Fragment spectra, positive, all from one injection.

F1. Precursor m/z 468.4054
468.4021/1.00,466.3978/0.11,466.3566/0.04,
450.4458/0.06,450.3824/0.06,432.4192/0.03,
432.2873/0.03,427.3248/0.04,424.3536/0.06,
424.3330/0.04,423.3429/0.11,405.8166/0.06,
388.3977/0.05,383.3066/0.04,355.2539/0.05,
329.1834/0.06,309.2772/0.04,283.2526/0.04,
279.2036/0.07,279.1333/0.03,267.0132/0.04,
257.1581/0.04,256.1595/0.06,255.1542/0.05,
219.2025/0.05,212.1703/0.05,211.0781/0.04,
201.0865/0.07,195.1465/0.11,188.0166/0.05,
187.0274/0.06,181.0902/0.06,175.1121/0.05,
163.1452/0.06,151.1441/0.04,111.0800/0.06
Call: Tentative composition C28H54NO4+. This scan alone may not settle the call. Eluted at 8.4 min.

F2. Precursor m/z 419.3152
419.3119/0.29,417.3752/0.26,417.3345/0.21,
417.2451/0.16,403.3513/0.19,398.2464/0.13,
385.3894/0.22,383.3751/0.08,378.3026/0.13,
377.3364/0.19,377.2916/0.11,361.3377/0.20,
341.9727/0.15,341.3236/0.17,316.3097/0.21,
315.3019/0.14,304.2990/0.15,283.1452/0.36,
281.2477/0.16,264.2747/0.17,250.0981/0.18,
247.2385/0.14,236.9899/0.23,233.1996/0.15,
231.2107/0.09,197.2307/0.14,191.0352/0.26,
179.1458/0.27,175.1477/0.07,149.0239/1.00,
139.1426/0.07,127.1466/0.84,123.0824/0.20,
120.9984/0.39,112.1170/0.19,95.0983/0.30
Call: Tentative composition C26H43O4+. Much of the strong signal is not assigned to this ion. Eluted at 8.5 min.

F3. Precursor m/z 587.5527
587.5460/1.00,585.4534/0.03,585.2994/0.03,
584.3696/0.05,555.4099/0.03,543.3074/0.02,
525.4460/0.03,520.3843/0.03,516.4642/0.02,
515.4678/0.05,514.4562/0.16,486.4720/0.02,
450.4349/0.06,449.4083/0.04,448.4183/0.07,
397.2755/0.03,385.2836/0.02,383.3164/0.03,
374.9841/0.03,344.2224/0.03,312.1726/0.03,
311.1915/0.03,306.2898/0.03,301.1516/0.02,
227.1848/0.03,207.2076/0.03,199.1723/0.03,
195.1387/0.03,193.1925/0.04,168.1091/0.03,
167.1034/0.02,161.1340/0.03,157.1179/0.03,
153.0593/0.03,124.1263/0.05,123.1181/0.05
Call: The ion is C36H72N2NaO2+. Another ion of the same compound would help confirm this. Eluted at 8.5 min.

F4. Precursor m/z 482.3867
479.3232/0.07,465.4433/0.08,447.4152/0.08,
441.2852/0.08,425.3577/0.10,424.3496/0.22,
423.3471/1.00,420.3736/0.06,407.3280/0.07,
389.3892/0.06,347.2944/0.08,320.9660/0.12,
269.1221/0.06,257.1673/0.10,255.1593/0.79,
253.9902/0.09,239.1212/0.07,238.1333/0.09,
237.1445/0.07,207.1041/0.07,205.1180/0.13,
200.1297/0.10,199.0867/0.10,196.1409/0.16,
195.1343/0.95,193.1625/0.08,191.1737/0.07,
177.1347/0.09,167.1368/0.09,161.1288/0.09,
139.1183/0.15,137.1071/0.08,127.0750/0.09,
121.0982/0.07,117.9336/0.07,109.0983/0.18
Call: Tentative composition C28H52NO5+. This scan alone may not settle the call. Eluted at 8.4 min.

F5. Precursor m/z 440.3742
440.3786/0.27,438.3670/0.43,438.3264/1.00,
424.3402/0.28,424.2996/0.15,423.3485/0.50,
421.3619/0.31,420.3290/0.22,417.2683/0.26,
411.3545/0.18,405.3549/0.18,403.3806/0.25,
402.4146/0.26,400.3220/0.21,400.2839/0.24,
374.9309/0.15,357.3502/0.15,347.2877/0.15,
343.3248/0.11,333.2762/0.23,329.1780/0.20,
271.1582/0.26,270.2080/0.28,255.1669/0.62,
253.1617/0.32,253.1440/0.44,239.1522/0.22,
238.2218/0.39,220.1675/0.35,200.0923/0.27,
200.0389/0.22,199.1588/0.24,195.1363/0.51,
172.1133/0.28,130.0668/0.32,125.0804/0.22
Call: Tentative composition C26H50NO4+. This scan alone may not settle the call. Much of the strong signal is not assigned to this ion. Eluted at 8.4 min.

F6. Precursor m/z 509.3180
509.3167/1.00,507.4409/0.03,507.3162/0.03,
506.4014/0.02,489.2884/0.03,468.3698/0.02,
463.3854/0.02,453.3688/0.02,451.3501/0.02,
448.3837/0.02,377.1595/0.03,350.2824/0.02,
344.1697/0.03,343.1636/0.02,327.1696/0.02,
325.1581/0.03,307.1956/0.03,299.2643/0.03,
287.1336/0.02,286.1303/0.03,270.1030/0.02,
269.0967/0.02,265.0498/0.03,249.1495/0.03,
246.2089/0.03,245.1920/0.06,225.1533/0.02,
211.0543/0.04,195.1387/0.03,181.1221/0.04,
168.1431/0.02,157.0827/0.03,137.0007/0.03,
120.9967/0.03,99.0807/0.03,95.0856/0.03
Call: Tentative composition C30H47NaO3P+. Another ion of the same compound would help confirm this. Eluted at 8.4 min.

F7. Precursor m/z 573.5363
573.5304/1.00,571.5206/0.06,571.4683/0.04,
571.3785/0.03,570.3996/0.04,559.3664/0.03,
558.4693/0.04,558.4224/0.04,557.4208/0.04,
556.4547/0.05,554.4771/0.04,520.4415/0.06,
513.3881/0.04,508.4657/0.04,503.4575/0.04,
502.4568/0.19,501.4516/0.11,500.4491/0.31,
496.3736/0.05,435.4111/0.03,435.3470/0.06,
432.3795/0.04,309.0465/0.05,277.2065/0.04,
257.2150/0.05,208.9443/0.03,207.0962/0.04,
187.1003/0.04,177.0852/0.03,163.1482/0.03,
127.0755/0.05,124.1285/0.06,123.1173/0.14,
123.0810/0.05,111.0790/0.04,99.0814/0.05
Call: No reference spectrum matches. No formula scored well. Low-mass fragments fit 163.1482 C12H19+, 123.1173 C9H15+, 123.0810 C8H11O+, 99.0814 C6H11O+. Eluted at 8.5 min.

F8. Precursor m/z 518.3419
516.3416/0.03,515.3373/0.08,481.2835/0.14,
481.2433/0.02,460.3062/0.29,459.3014/1.00 C28H44O3P+,
405.2485/0.03,404.2422/0.08,403.2395/0.36 C24H36O3P+,
350.1880/0.02,349.1892/0.02,348.1792/0.21,
347.2399/0.02,347.1756/0.85 C20H28O3P+,292.1152/0.05,
291.1133/0.38 C16H20O3P+,235.0506/0.30 C12H12O3P+
Call: Ion C30H49NO4P+, likely [M+NH4]+ of C30H45O4P; structure open. (p = 0.74). Eluted at 8.3 min.
Possible structures for C30H45O4P [M+NH4]+ (probability): 0.19 CC(=O)OP(Oc1ccc(C(C)(C)C)cc1C(C)(C)C)Oc1ccc(C(C)(C)C)cc1C(C)(C)C (in silico) | 0.81 other

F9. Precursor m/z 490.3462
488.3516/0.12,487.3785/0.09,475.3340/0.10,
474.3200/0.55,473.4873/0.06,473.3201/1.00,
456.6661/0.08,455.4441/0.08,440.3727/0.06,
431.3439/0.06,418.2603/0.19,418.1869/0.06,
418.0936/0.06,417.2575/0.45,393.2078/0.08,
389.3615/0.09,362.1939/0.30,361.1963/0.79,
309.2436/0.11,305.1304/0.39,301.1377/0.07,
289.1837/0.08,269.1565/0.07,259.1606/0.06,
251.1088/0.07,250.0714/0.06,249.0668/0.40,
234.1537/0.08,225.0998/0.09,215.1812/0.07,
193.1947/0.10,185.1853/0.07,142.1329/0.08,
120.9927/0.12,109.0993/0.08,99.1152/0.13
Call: Tentative composition C31H44N3O2+. This scan alone may not settle the call. Eluted at 8.2 min.

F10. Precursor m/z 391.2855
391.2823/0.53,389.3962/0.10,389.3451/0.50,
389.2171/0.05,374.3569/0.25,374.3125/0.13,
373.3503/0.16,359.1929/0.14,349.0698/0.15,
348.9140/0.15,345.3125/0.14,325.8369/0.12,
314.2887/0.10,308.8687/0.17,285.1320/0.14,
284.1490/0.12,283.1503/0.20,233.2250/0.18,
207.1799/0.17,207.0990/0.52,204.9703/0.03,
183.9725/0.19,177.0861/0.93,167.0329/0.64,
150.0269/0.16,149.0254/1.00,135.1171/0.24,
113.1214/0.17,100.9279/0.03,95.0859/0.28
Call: The ion is C24H39O4+. Much of the strong signal is not assigned to this ion. Eluted at 8.2 min.

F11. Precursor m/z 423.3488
421.2424/0.15,407.3596/0.10,406.3707/0.09,
405.3721/0.11,403.3679/0.11,377.2411/0.11,
365.3452/0.19,363.1575/0.08,355.8059/0.10,
347.3242/0.06,327.3160/0.10,314.1829/0.07,
278.2116/0.02,265.2455/0.08,257.9958/0.06,
257.0378/0.03,256.1513/0.11,255.1583/1.00 C14H23O4+,
255.0659/0.05,237.1560/0.16,195.1386/0.53 C12H19O2+,
191.1393/0.12,179.1787/0.08 C13H23+,166.1191/0.14,
165.1231/0.09,139.0745/0.13 C8H11O2+,137.0947/0.11,
133.1040/0.08,123.1162/0.10 C9H15+,109.0971/0.11,
108.0922/0.07,97.0993/0.14,95.0855/0.24 C7H11+,
84.0467/0.09
Call: Ion C26H47O4+, likely [M+H]+ of C26H46O4; structure open. This scan alone may not settle the call. (p = 0.80). Eluted at 8.4 min.

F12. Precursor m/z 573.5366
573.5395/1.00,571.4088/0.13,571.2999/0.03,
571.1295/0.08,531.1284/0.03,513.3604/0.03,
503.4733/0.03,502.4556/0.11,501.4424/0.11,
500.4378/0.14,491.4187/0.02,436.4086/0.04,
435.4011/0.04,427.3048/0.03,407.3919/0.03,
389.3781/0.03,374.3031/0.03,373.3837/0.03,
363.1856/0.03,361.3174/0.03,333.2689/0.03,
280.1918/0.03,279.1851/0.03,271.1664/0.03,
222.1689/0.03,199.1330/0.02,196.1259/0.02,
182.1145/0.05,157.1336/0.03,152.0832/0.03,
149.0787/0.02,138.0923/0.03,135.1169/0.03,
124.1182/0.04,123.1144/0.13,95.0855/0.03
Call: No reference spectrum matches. No formula scored well. Low-mass fragments fit 138.0923 C8H12NO+, 135.1169 C10H15+, 95.0855 C7H11+. Eluted at 8.4 min.

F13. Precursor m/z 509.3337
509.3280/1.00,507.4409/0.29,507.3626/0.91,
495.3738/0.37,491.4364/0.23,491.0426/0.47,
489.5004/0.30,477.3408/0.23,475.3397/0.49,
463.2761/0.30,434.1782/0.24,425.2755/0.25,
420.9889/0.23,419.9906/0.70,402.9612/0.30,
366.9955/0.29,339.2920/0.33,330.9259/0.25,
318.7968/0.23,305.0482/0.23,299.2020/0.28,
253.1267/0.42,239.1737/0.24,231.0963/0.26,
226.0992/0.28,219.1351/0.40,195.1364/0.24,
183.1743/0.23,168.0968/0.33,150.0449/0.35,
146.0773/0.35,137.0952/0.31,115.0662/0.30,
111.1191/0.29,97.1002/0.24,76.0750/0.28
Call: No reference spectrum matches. No formula scored well. Low-mass fragments fit 97.1002 C7H13+, 76.0750 C3H10NO+. Eluted at 8.3 min.

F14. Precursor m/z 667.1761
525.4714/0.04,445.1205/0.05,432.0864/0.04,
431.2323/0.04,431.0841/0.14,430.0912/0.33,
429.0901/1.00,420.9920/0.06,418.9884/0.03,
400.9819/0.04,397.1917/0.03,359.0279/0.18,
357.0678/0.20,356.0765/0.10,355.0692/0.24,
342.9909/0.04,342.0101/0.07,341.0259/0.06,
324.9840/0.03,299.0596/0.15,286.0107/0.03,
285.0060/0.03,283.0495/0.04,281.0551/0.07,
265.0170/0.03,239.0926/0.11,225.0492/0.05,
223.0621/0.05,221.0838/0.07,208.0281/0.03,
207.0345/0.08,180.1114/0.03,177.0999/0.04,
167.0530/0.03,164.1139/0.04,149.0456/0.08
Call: Reads as siloxane background ion. (p = 0.95). Eluted at 8.4 min.

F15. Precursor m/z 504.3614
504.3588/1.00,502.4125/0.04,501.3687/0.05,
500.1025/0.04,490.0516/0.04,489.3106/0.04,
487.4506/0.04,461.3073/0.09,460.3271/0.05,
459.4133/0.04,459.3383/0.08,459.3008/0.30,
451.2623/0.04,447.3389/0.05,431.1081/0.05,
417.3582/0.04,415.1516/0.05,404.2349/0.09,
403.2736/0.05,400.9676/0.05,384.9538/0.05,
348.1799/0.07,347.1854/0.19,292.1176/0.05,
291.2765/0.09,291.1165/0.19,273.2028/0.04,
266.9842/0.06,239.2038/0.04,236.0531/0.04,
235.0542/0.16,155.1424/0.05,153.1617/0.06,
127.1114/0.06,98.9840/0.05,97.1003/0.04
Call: Tentative composition C32H46N3O2+. This scan alone may not settle the call. Eluted at 8.3 min.

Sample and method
Species: Homo sapiens
MS platform: maXis
Preparation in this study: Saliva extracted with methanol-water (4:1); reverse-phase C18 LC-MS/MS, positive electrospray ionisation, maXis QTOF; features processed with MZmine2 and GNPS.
Run details: dentition stage: Mixed; clinical group: healthy, caries free; material: saliva; method: C18 reverse phase, ESI positive, maXis; extract: methanol-water (4:1)
Dataset: Children Saliva
